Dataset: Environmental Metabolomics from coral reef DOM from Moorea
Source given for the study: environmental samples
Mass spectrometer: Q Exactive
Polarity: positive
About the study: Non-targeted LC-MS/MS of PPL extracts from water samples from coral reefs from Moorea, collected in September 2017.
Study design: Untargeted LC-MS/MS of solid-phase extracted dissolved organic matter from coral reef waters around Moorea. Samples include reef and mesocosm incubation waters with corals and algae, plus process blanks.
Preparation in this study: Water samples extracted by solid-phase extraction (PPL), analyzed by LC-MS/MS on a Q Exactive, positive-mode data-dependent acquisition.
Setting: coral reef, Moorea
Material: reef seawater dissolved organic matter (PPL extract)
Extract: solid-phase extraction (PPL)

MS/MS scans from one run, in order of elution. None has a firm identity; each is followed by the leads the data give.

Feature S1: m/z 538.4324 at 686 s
81.0702 1
85.1012 1
89.0598 4
95.0855 3
99.0442 10 C5H7O2+
109.1014 1
115.0754 1
119.0857 1
121.1012 1
131.0701 7 C6H11O3+
133.0856 1
181.0262 30
189.1641 1
195.0423 1
213.0524 6
283.2630 100 C18H35O2+
353.2103 5
447.3496 1
Call: Ion C28H60NO8+, likely [M+NH4]+ of C28H56O8; structure open. A better scan would help confirm this. (p = 0.83).
Chance of each structure for C28H56O8 [M+NH4]+: CCCCCCCCCCCCCCCOCCOCCOCCOCCOCCOCC(=O)OC (0.32); other (0.68)

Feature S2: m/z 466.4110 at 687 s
81.0703 3
83.0857 5 C6H11+
85.1013 28 C6H13+
89.0599 100
95.0856 4
107.0855 5 C8H11+
109.1013 3
111.1168 6 C8H15+
121.1014 5 C9H13+
131.1066 5 C7H15O2+
133.0860 63
177.1122 4
239.1492 41 C10H23O6+
294.3152 5
313.1798 3
315.2902 4
447.3466 4
449.3853 19 C25H53O6+
Call: [M+NH4]+ of C25H52O6; a weak lead is CCCCCCCCCCCCCCCOCCOCCOCCOCCOCCO or something close to it. Class: Organooxygen compounds. (p = 0.51).
Chance of each structure for C25H52O6 [M+NH4]+: CCCCCCCCCCCCCCCOCCOCCOCCOCCOCCO (0.51); other (0.49)

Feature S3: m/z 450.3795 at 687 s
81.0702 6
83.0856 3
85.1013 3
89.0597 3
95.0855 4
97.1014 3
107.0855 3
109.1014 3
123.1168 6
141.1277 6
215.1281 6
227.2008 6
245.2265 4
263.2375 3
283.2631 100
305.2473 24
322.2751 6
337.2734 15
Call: Ion formula C24H52NO6+; adduct and structure open. Much of the strong signal is not assigned to this ion.

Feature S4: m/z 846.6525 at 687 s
97.1013 3
99.0810 2
101.0962 8 C6H13O+
115.0756 3
115.1119 64 C7H15O+
117.0911 49 C6H13O2+
173.0970 2
173.1538 100 C10H21O2+
175.1331 7 C9H19O3+
208.1106 1
231.1954 9 C13H27O3+
447.3452 12
448.3499 2
555.3807 2
Call: Ion C43H92NO14+, likely [M+NH4]+ of C43H88O14; structure open. Class: Organooxygen compounds. (p = 0.84).
Chance of each structure for C43H88O14 [M+NH4]+: CCCCOCC(C)OCC(C)OCC(C)OCC(C)OCC(C)OCC(C)OCC(C)OCC(C)OCC(C)OCC(C)OCC(C)OCC(C)OCC(C)O (in silico) (0.17); CCCCOC(C)COC(C)COC(C)COC(C)COC(C)COC(C)COC(C)COC(C)COC(C)COC(C)COC(C)COC(C)COC(C)CO (0.09); other (0.74)

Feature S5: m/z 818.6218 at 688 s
83.0857 5 C6H11+
85.1012 20 C6H13+
87.0442 9 C4H7O2+
89.0599 100 C4H9O2+
97.1014 4
117.0911 9 C6H13O2+
131.0710 3
133.0861 53 C6H13O3+
177.1127 20 C8H17O4+
221.1386 3
340.3175 2
343.3198 3
355.0689 3
399.0436 2
471.2355 2
679.9588 3
707.8513 2
750.8358 2
Call: Ion C41H88NO14+, likely [M+NH4]+ of C41H84O14; structure open. (p = 0.83).
Chance of each structure for C41H84O14 [M+NH4]+: CCCCCCCCCCCCCCCOCCOCCOCCOCCOCCOCCOCCOCCOCCOCCOCCOCCOCCO (0.50); other (0.50)

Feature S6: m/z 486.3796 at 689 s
95.0857 18 C7H11+
99.0807 20 C6H11O+
119.0857 18 C9H11+
121.1013 17 C9H13+
133.1011 21 C10H13+
141.1276 32 C9H17O+
151.1118 16 C10H15O+
159.1169 28 C12H15+
161.0964 33 C11H13O+
169.1223 21 C10H17O2+
177.1281 27 C12H17O+
179.1071 48 C11H15O2+
211.1325 21 C12H19O3+
257.1904 34 C18H25O+
275.2006 94
293.2115 100
307.2260 31
325.2381 30 C19H33O4+
Call: Ion C27H52NO6+, likely [M+NH4]+ of C27H48O6; structure open. A better scan would help confirm this. (p = 0.90)

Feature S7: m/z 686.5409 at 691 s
83.0857 6 C6H11+
85.1014 18 C6H13+
87.0442 9 C4H7O2+
89.0599 100 C4H9O2+
91.0576 16
97.1013 8 C7H13+
117.0912 8 C6H13O2+
133.0862 51 C6H13O3+
167.0557 6 C5H11O6+
177.1126 14 C8H17O4+
225.0440 5
239.0954 5
241.0930 4
299.2943 4 C19H39O2+
359.0301 9
360.0296 6
361.0265 11
447.3474 5
Call: [M+NH4]+ of C35H72O11; a weak lead is CCCCCCCCCCCCCCCOCCOCCOCCOCCOCCOCCOCCOCCOCCOCCO or something close to it. Class: Organooxygen compounds. (p = 0.60).
Chance of each structure for C35H72O11 [M+NH4]+: CCCCCCCCCCCCCCCOCCOCCOCCOCCOCCOCCOCCOCCOCCOCCO (0.60); other (0.40)

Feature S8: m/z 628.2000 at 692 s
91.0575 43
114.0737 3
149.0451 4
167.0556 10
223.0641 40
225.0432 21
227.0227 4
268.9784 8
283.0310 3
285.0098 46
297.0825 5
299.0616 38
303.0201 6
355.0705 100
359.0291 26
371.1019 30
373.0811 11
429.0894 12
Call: Likely siloxane background ion. (p = 0.95)

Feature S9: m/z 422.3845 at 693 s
85.1014 13 C6H13+
89.0599 100
99.1165 1
107.0704 7 C4H11O3+
109.1013 1
111.1169 1
133.0861 57
151.0967 12 C6H15O4+
177.1125 9
186.1496 2
195.1230 96 C8H19O5+
201.1123 2
229.1590 2
229.2707 1
266.8600 1
344.3438 1
405.3580 6 C23H49O5+
422.3787 21
Call: [M+NH4]+ of C23H48O5; a weak lead is 2-[2-[2-(2-pentadecoxyethoxy)ethoxy]ethoxy]ethanol, CCCCCCCCCCCCCCCOCCOCCOCCOCCO or something close to it. Class: Organooxygen compounds. (p = 0.51).
Chance of each structure for C23H48O5 [M+NH4]+: 2-[2-[2-(2-pentadecoxyethoxy)ethoxy]ethoxy]ethanol, CCCCCCCCCCCCCCCOCCOCCOCCOCCO (0.51); other (0.49)

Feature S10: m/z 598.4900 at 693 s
83.0857 4 C6H11+
85.1014 16 C6H13+
87.0443 6 C4H7O2+
89.0599 100
97.1014 7 C7H13+
111.1172 4
117.0911 7 C6H13O2+
133.0861 61
177.1124 22
221.1385 4
255.2686 3
283.1754 3
299.2948 7 C19H39O2+
343.3221 4
371.2287 6 C16H35O9+
447.3479 3
581.4624 10 C31H65O9+
598.4878 3 C31H68NO9+ (precursor)
Call: [M+NH4]+ of C31H64O9; a weak lead is CCCCCCCCCCCCCCCOCCOCCOCCOCCOCCOCCOCCOCCO or something close to it. Class: Organooxygen compounds. (p = 0.68).
Chance of each structure for C31H64O9 [M+NH4]+: CCCCCCCCCCCCCCCOCCOCCOCCOCCOCCOCCOCCOCCO (0.68); other (0.32)

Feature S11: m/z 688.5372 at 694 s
81.0702 10 C6H9+
85.1014 9 C6H13+
91.0581 7
95.0857 9 C7H11+
99.0806 8 C6H11O+
107.0857 8 C8H11+
113.0962 14 C7H13O+
121.1014 9 C9H13+
125.0962 6 C8H13O+
139.1122 7 C9H15O+
165.1276 12 C11H17O+
259.2058 8 C18H27O+
277.2164 98 C18H29O2+
291.2318 6 C19H31O2+
295.2269 72 C18H31O3+
309.2423 100 C19H33O3+
327.2529 13 C19H35O4+
418.9955 7
Call: Tentative composition C38H74NO9+. This spectrum alone may not be enough to confirm it. (p = 0.61)

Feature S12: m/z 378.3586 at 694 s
83.0859 1
85.1013 9 C6H13+
89.0598 89
90.9367 1
107.0703 8 C4H11O3+
119.0653 1
123.9064 1
129.0184 10
133.0862 14
143.0698 2
151.0967 100 C6H15O4+
185.0814 7
201.1124 13
324.3753 1
346.2817 9
371.0180 1
Call: [M+NH4]+ of C21H44O4; a weak lead is 2-[2-(2-pentadecoxyethoxy)ethoxy]ethanol, CCCCCCCCCCCCCCCOCCOCCOCCO or something close to it. Class: Organooxygen compounds. (p = 0.64).
Chance of each structure for C21H44O4 [M+NH4]+: 2-[2-(2-pentadecoxyethoxy)ethoxy]ethanol, CCCCCCCCCCCCCCCOCCOCCOCCO (0.64); other (0.36)

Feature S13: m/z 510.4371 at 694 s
83.0858 4
85.1014 17 C6H13+
87.0443 3
89.0599 100
97.1013 5 C7H13+
107.0704 2
111.1170 3
117.0911 3
133.0861 50
177.1123 16
195.1229 2
221.1390 2
239.1492 2
283.1751 13 C12H27O7+
299.2943 5
343.3211 2
447.3470 3
493.4103 15 C27H57O7+
Call: [M+NH4]+ of C27H56O7; a weak lead is CCCCCCCCCCCCCCCOCCOCCOCCOCCOCCOCCO or something close to it. Class: Organooxygen compounds. (p = 0.51).
Chance of each structure for C27H56O7 [M+NH4]+: CCCCCCCCCCCCCCCOCCOCCOCCOCCOCCOCCO (0.51); other (0.49)

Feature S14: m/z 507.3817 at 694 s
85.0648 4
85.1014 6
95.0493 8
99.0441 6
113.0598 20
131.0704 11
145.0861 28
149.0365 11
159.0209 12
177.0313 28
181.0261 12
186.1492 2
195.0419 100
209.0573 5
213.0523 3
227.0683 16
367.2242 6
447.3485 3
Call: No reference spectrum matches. Tentative formulas, best first: C27H56O6P+ (93% of fragment height). If right, neutral C27H55O6P, [M+H]+. If C27H56O6P+: main product ions: 367.2242 C17H36O6P+, 227.0683 C7H16O6P+, 209.0573 C7H14O5P+, 195.0419 C6H12O5P+, 181.0261 C5H10O5P+, 177.0313 C6H10O4P+, 159.0209 C6H8O3P+, 149.0365 C5H10O3P+, 145.0861 C7H13O3+, 131.0704 C6H11O3+, 113.0598 C6H9O2+, 99.0441 C5H7O2+, 95.0493 C6H7O+, 85.1014 C6H13+.

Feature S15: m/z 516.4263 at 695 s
81.0700 26 C6H9+
85.1013 89 C6H13+
95.0855 26 C7H11+
107.0854 24 C8H11+
109.1016 16 C8H13+
113.0961 36 C7H13O+
121.1012 21 C9H13+
125.0965 15 C8H13O+
139.1120 44 C9H15O+
147.1174 20 C11H15+
149.0967 18 C10H13O+
165.1278 24 C11H17O+
185.1176 38 C10H17O3+
217.1435 30 C11H21O4+
277.2164 81 C18H29O2+
295.2261 46
309.2418 100
327.2530 22 C19H35O4+
Call: Tentative composition C29H58NO6+. Another ion of the same compound would help confirm this. (p = 0.65)

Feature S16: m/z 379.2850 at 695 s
85.1012 14 C6H13+
86.1045 6
89.0598 100
90.0632 24
95.0857 2
98.9843 6
107.0703 6 C4H11O3+
119.0858 2
133.0860 22
134.0893 3
135.1170 2
151.0967 50 C6H15O4+
152.1002 24
231.1588 2
291.2319 4
347.2577 3
362.3342 11
379.2819 3 C23H39O4+ (precursor)
Call: Ion C23H39O4+, likely [M+H]+ of C23H38O4; structure open. A better scan would help confirm this. (p = 0.88)

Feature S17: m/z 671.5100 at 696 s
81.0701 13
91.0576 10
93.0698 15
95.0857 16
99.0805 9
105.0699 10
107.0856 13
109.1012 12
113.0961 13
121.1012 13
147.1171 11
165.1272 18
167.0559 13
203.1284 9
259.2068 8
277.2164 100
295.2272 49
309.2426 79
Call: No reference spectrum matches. Tentative formulas, best first: C38H71O9+ (88% of fragment height). If right, neutral C38H70O9, [M+H]+. If C38H71O9+: fragments: 309.2426 C19H33O3+, 295.2272 C18H31O3+, 277.2164 C18H29O2+, 259.2068 C18H27O+, 203.1284 C10H19O4+, 167.0559 C5H11O6+, 165.1272 C11H17O+, 147.1171 C11H15+, 121.1012 C9H13+, 113.0961 C7H13O+, 109.1012 C8H13+, 107.0856 C8H11+, 105.0699 C8H9+, 99.0805 C6H11O+, 95.0857 C7H11+, 93.0698 C7H9+, 81.0701 C6H9+.

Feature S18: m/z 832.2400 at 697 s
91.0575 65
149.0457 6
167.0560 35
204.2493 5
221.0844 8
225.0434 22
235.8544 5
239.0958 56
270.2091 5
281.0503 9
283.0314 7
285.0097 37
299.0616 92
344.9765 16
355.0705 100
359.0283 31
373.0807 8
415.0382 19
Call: Likely siloxane background ion. (p = 0.95)

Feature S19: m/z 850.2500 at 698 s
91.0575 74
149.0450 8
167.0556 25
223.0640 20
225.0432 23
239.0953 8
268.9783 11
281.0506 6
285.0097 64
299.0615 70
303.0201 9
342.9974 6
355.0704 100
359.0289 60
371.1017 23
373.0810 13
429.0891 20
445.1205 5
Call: Likely siloxane background ion. (p = 0.95)

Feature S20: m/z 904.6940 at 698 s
80.9558 3
101.0963 7 C6H13O+
115.0758 3
115.1118 66 C7H15O+
117.0910 43 C6H13O2+
173.1538 100 C10H21O2+
194.2085 3
231.1959 6 C13H27O3+
270.2584 3
447.3443 10
Call: Tentative composition C46H98NO15+. (p = 0.66).
Chance of each structure for C46H94O15 [M+NH4]+: CCCCOCC(C)OCC(C)OCC(C)OCC(C)OCC(C)OCC(C)OCC(C)OCC(C)OCC(C)OCC(C)OCC(C)OCC(C)OCC(C)OCC(C)O (0.43); CCCCOC(C)COC(C)COC(C)COC(C)COC(C)COC(C)COC(C)COC(C)COC(C)COC(C)COC(C)COC(C)COC(C)COC(C)CO (0.09); other (0.48)

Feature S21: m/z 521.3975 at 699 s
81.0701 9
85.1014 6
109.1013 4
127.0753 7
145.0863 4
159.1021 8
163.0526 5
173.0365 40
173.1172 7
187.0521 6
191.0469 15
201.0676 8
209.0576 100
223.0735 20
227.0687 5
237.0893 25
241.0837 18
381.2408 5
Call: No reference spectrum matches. Tentative formulas, best first: C28H58O6P+ (97% of fragment height). Fragments with one fitting formula: 173.1172 C9H17O3+, 159.1021 C8H15O3+, 127.0753 C7H11O2+, 85.1014 C6H13+, 81.0701 C6H9+.

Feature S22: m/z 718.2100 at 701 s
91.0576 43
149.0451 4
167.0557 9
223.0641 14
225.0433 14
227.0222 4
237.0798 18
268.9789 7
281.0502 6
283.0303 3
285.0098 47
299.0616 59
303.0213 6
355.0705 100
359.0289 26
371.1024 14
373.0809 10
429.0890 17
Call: Likely siloxane background ion. (p = 0.95)

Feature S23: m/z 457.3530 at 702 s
81.0701 9 C6H9+
83.0856 7 C6H11+
95.0856 7 C7H11+
101.0599 56 C5H9O2+
105.0697 5 C8H9+
109.1011 8 C8H13+
111.0443 57 C6H7O2+
111.1170 84 C8H15+
121.1011 5 C9H13+
129.0547 81 C6H9O3+
133.1015 5 C10H13+
147.0653 100 C6H11O4+
197.1295 4
199.1692 14 C12H23O2+
241.1794 4 C14H25O3+
263.2943 4
421.3118 8
447.3495 7
Call: Ion C26H49O6+, likely [M+H]+ of C26H48O6; structure open. Class: Fatty Acyls. (p = 0.78)

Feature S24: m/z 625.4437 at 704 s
81.0701 13 C6H9+
83.0857 12 C6H11+
95.0857 24 C7H11+
109.1014 21 C8H13+
121.1014 9 C9H13+
155.1067 18 C9H15O2+
165.1640 12 C12H21+
183.1744 17 C12H23O+
219.2109 8 C16H27+
237.2214 8 C16H29O+
247.2425 7 C18H31+
275.2370 15 C19H31O+
293.2475 24 C19H33O2+
316.1756 49 C15H26NO6+
362.3062 23 C23H40NO2+
426.2491 11 C22H36NO7+
590.4031 8
608.4166 100 C34H58NO8+
Call: Ion C34H61N2O8+, likely [M+NH4]+ of C34H57NO8; structure open. (p = 0.78)

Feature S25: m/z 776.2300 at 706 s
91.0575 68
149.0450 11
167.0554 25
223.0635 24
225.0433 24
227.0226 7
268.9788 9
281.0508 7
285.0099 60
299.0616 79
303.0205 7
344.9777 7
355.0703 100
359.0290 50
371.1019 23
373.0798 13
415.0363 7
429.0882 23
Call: Likely siloxane background ion. (p = 0.95)
